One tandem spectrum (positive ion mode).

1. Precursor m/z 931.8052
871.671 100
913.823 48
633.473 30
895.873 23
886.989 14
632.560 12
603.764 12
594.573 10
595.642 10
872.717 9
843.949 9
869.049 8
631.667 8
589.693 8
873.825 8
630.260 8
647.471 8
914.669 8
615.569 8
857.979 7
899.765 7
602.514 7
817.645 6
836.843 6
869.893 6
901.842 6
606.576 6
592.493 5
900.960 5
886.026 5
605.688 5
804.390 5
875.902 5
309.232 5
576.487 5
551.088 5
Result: Tentative composition C57H107N2O7+. This ion alone may not settle the call. It comes off at 66.9 min.

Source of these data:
Sample origin: Mus musculus
Mass spectrometer: LTQ Orbitrap Velos
Preparation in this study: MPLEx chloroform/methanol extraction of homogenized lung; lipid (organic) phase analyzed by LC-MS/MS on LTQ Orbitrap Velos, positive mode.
Sample metadata: time: 4 days; method: lipidomics LC-MS/MS positive mode, LTQ Orbitrap Velos; material: lung
Title: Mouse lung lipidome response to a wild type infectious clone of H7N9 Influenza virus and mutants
